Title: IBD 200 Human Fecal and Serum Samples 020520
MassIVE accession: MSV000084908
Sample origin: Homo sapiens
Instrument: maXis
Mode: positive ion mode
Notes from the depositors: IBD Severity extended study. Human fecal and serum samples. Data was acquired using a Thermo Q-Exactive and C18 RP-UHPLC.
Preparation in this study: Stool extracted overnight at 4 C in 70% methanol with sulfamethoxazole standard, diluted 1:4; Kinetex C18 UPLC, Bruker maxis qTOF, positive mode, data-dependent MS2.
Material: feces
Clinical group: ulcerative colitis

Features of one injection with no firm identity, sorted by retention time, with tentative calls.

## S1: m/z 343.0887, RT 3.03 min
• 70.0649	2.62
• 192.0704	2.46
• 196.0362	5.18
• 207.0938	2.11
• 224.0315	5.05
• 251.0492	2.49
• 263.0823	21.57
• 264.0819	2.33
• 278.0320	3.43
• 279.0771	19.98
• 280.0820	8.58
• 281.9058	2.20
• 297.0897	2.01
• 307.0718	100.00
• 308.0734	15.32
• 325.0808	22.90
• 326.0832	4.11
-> Neutral losses: H2O to 325.0808, 2 H2O to 307.0718, CH2O2 + H2O to 279.0771. Fragment formulas: 325.0808 C17H13N2O5+, 307.0718 C17H11N2O4+. Ion C17H15N2O6+, likely [M+H]+ of C17H14N2O6; structure open.

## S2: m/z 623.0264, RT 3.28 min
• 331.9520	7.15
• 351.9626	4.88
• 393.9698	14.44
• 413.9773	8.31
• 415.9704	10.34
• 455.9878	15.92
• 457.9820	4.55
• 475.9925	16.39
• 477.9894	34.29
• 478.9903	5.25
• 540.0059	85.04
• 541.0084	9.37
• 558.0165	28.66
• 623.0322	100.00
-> Reads as inorganic or metal-containing ion.

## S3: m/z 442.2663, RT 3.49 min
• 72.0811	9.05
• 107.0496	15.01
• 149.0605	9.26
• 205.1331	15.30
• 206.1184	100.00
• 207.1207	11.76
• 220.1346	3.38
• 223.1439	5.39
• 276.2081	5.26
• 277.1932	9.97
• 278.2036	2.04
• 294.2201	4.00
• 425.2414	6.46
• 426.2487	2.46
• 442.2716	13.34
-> Fragments: 206.1184 C12H16NO2+, 205.1331 C12H17N2O+, 107.0496 C7H7O+. Ion C25H36N3O4+, likely [M+H]+ of C25H35N3O4; structure open. Class: Phenols.
Ranked candidates for C25H35N3O4 [M+H]+: NCCCCN(CCCNC(=O)CCc1ccc(O)cc1)C(=O)CCc1ccc(O)cc1 (in silico), p=0.11 | O=C(CCc1ccc(O)cc1)NCCCCNCCCNC(=O)CCc1ccc(O)cc1 (in silico), p=0.05 | other, p=0.84

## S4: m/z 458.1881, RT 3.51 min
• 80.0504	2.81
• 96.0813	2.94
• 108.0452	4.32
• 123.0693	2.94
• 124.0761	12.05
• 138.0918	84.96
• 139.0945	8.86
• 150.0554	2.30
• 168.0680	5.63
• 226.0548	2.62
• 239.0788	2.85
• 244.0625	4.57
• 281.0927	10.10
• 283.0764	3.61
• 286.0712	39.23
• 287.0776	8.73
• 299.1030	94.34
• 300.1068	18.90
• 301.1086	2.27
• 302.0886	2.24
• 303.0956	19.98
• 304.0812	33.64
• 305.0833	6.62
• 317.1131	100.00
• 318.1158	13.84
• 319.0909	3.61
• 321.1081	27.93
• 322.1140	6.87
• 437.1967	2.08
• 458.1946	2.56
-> Fragments: 321.1081 C15H17N2O6+, 317.1131 C16H17N2O5+, 304.0812 C15H14NO6+, 299.1030 C16H15N2O4+, 286.0712 C15H12NO5+, 138.0918 C8H12NO+. Best ion formula, uncertain: C23H28N3O7+.

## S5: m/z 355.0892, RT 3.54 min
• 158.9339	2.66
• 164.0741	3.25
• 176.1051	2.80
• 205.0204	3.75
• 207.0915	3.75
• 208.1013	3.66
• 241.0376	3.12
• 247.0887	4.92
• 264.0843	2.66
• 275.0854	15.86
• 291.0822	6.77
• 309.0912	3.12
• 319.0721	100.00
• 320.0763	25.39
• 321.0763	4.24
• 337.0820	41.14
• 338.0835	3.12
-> Neutral losses: H2O to 337.0820, 2 H2O to 319.0721. Formula candidates: C19H16FN2O2S+ 0.81. The first would be C19H15FN2O2S as [M+H]+. Assuming C19H16FN2O2S+: assigned ions: 337.0820 C19H14FN2OS+, 319.0721 C19H12FN2S+, 291.0822 C19H12FO2+. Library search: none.

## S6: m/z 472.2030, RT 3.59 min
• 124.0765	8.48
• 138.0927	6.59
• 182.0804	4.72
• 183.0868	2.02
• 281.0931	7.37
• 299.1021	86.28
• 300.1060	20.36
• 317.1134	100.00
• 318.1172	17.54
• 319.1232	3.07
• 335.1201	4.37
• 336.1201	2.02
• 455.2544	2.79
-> Peaks explained: 317.1134 C16H17N2O5+, 299.1021 C16H15N2O4+, 124.0765 C7H10NO+. Best ion formula, uncertain: C24H30N3O7+.

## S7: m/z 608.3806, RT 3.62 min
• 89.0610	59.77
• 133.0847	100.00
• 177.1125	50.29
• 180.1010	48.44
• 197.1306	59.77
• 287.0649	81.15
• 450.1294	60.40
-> Composition C26H58NO14+; not identified further.

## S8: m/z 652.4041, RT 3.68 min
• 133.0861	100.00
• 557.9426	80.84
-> [M+NH4]+ of C28H58O15, probably HO-PEG14-OH, OCCOCCOCCOCCOCCOCCOCCOCCOCCOCCOCCOCCOCCOCCO. Class: Organooxygen compounds. A better scan would help confirm this.
Ranked candidates for C28H58O15 [M+NH4]+: HO-PEG14-OH, OCCOCCOCCOCCOCCOCCOCCOCCOCCOCCOCCOCCOCCOCCO, p=0.80 | other, p=0.20

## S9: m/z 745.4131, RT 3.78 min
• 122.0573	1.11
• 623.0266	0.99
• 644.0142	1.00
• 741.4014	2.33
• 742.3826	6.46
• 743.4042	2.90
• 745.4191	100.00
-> Best ion formula, uncertain: C32H66NaO17+. This ion alone may not settle the call.

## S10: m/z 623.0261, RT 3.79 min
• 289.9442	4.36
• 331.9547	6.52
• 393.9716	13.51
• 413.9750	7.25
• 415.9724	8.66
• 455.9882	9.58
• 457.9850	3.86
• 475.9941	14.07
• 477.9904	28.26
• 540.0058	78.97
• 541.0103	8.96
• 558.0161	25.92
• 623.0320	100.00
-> Reads as inorganic or metal-containing ion. A better scan would help confirm this.

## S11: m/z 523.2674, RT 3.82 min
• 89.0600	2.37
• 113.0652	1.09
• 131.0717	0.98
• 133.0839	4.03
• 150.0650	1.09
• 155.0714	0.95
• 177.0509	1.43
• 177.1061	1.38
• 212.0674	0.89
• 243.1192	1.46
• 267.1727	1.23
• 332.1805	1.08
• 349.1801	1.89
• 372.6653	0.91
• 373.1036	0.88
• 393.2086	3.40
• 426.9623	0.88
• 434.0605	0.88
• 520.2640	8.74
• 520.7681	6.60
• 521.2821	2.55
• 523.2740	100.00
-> Fragments with one fitting formula: 155.0714 C8H11O3+, 89.0600 C4H9O2+. Formula: undetermined. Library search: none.

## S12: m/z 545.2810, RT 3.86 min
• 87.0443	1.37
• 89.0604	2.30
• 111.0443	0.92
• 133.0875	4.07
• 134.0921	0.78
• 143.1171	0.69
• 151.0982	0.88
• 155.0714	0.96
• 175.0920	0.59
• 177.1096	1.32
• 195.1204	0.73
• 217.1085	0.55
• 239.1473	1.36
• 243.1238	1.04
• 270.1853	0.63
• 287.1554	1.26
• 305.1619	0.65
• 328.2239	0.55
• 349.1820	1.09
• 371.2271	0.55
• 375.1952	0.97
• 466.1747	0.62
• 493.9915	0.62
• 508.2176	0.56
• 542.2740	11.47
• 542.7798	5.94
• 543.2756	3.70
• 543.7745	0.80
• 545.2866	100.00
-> Fragments with one fitting formula: 155.0714 C8H11O3+, 89.0604 C4H9O2+, 87.0443 C4H7O2+. Formula: undetermined. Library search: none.

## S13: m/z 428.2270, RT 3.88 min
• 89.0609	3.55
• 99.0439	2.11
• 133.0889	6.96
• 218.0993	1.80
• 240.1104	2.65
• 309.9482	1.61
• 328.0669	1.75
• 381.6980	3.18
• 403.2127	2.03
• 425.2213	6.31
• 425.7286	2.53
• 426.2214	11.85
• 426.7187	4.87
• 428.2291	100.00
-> Best ion formula, uncertain: C22H30N5O4+. A better scan would help confirm this.

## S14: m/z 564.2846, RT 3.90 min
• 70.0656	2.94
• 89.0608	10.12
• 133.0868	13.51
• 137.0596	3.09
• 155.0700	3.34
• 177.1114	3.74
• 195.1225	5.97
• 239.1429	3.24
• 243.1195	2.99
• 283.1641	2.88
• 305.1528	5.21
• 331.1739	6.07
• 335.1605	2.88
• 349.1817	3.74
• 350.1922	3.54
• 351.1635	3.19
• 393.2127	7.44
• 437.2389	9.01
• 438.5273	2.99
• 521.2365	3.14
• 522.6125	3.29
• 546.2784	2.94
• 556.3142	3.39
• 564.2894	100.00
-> Neutral losses: H2O to 546.2784. Fragments with one fitting formula: 133.0868 C6H13O3+, 89.0608 C4H9O2+, 70.0656 C4H8N+. Formula: undetermined. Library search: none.

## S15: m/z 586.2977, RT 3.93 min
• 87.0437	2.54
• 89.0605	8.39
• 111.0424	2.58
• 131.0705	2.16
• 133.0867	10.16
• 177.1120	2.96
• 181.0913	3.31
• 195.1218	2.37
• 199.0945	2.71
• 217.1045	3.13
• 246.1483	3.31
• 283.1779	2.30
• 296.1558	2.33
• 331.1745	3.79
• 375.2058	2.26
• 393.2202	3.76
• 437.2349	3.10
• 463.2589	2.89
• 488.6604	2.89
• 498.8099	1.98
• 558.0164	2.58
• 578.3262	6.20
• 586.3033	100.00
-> Fragments with one fitting formula: 133.0867 C6H13O3+, 89.0605 C4H9O2+, 87.0437 C4H7O2+. Formula: undetermined. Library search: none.

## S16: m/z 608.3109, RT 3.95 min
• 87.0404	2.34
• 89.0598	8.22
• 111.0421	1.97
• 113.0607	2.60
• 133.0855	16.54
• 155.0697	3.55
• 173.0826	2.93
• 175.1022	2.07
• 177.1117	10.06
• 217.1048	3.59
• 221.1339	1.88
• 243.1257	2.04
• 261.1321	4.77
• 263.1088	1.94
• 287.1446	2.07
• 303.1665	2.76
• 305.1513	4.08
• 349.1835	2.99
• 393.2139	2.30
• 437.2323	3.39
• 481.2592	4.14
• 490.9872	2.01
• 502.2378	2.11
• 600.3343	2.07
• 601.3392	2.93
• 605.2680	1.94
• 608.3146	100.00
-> Fragments with one fitting formula: 113.0607 C6H9O2+, 89.0598 C4H9O2+. Formula: undetermined. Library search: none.
